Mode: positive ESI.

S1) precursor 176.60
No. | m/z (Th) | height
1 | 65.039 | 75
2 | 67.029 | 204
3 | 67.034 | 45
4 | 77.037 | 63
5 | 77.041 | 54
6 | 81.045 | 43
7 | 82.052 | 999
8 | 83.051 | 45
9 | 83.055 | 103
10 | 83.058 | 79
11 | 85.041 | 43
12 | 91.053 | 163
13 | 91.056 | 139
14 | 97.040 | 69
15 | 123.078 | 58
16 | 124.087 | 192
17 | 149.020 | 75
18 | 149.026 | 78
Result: Unknown. RT = 19.6 min

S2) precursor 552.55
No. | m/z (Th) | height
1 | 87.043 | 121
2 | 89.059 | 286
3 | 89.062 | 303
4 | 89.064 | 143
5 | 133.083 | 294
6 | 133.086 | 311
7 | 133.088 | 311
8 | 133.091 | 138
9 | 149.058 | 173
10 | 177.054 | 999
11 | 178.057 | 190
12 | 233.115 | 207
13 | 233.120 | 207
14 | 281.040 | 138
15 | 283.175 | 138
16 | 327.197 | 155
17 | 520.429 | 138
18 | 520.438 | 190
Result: Low-mass fragments fit 133.086 C6H13O3+. Possible markers: 133.086 (polyethylene glycol unit). RT = 20.3 min

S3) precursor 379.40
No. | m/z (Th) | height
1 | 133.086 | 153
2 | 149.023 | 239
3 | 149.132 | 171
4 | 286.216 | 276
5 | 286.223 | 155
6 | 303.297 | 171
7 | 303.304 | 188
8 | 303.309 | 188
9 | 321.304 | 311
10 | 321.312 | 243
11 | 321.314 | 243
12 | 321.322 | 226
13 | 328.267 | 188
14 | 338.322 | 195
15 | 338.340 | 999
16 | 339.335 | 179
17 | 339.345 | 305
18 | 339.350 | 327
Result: Low-mass fragments fit 133.086 C6H13O3+. Possible markers: 133.086 (polyethylene glycol unit). RT = 20.9 min

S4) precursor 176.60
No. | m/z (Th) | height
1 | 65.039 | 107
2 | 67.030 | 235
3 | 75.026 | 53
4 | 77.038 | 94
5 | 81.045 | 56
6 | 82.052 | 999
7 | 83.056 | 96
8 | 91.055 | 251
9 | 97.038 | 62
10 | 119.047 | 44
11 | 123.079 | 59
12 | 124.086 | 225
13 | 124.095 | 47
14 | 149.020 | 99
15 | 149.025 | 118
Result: Not annotated. RT = 21.7 min

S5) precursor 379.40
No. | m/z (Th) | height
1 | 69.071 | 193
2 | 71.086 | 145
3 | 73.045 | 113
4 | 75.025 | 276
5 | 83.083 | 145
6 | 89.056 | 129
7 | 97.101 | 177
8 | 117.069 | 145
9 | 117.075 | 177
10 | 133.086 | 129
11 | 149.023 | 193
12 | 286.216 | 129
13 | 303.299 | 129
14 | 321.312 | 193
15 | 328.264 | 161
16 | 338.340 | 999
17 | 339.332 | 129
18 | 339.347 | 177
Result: Low-mass fragments fit 133.086 C6H13O3+, 97.101 C7H13+. RT = 22.5 min

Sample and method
Species named by the depositors: Water
Preparation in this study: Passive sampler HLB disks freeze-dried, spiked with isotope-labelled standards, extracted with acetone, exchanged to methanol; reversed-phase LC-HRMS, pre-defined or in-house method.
Material: drinking water passive sampler extract
Method: in-house method, reversed-phase LC-HRMS
Tags: Network
Repository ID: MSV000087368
